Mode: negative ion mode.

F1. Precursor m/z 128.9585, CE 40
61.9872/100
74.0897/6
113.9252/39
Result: Best ion formula, uncertain: C3HN2S2-. Much of the strong signal is not assigned to this ion. RT 6.7 min.

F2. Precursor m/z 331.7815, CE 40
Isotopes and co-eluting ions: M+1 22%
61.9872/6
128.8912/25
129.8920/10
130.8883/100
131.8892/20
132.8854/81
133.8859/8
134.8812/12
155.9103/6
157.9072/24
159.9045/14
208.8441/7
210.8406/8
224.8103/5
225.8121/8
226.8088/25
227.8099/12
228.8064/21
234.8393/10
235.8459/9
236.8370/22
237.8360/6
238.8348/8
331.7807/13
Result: Reads as inorganic or metal-containing ion. RT 7.4 min.

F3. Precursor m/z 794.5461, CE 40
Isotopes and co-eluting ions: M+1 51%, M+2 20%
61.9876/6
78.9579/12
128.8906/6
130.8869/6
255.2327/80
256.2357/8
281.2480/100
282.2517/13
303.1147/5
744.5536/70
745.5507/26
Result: Best ion formula, uncertain: C42H82ClNO8P-. RT 7.3 min.

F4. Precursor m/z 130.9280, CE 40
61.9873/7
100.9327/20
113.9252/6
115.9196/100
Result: Reads as inorganic or metal-containing ion. The spectrum may be mixed. RT 6.9 min.

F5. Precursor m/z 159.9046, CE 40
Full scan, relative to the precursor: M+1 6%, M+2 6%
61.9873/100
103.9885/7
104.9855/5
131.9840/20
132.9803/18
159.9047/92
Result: Reads as inorganic or metal-containing ion. RT 7.5 min.

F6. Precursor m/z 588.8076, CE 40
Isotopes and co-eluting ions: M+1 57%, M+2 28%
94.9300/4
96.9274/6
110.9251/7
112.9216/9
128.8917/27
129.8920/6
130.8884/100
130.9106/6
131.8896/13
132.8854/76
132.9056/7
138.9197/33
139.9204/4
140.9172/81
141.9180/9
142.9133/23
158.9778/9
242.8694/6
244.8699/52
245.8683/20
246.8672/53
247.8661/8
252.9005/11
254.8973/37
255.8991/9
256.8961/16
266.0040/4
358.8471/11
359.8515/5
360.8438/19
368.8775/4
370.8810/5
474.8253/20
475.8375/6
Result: Reads as inorganic or metal-containing ion. RT 7.5 min.

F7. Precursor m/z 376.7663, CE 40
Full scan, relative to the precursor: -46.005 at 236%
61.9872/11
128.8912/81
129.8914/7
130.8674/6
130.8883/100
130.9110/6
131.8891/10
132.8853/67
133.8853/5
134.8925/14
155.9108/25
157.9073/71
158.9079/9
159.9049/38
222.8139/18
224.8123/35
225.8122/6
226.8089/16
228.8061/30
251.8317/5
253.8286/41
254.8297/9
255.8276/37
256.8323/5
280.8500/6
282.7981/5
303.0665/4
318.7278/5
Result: Reads as inorganic or metal-containing ion. RT 7.4 min.

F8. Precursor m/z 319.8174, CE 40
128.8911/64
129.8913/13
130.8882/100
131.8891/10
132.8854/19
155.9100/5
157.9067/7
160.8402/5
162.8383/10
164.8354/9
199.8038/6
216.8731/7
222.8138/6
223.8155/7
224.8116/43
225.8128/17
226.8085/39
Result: Reads as inorganic or metal-containing ion. RT 7.3 min.

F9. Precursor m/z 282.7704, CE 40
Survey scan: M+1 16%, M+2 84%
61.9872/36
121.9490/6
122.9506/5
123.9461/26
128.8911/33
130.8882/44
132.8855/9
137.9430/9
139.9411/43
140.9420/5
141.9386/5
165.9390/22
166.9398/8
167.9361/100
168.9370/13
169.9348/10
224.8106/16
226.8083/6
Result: Reads as inorganic or metal-containing ion. RT 7.5 min.

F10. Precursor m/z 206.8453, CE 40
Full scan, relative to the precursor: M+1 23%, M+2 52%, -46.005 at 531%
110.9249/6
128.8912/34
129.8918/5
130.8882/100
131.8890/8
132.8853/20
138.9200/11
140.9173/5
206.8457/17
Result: Reads as inorganic or metal-containing ion. RT 7.4 min.

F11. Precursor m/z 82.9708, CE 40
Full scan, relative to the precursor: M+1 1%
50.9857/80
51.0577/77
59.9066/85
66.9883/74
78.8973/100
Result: Reads as inorganic or metal-containing ion. RT 7.0 min.

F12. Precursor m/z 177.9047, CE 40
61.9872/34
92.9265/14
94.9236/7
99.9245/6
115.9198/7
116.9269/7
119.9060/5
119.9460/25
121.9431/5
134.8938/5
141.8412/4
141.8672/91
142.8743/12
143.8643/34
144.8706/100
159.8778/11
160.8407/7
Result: Reads as inorganic or metal-containing ion. The spectrum may be mixed. RT 6.5 min.

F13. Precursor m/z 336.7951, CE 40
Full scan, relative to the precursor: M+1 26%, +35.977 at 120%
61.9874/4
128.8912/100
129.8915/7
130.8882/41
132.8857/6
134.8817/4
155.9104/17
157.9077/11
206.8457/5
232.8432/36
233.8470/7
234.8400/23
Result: Reads as inorganic or metal-containing ion. RT 7.4 min.

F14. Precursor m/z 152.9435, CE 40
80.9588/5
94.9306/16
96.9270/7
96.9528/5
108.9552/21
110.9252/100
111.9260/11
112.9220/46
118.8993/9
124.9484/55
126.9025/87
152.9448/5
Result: Reads as inorganic or metal-containing ion. The spectrum may be mixed. RT 7.5 min.

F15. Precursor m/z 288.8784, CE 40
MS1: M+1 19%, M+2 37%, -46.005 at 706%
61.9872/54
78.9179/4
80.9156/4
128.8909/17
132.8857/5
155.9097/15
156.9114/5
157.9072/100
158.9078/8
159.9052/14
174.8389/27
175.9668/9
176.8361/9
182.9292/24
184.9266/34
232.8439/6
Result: Reads as inorganic or metal-containing ion. RT 7.4 min.

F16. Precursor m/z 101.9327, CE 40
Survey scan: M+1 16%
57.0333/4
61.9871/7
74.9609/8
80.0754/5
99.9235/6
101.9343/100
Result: Reads as inorganic or metal-containing ion. RT 7.1 min.

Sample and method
Sample origin: Homo sapiens
Acquired on: Thermo Q Exactive HF-X Orbitrap
Preparation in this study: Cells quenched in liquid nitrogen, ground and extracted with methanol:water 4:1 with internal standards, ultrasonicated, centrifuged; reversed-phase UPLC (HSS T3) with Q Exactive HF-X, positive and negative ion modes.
This injection: method: negative ion mode; strain: SNU-668 Erastin-resistant; material: gastric cancer cells; genotype: non-targeting control shRNA; chromatography: Reversed phase; ACQUITY UPLC HSS T3 (100 x 2.1 mm, 1.8 µm)
Dataset: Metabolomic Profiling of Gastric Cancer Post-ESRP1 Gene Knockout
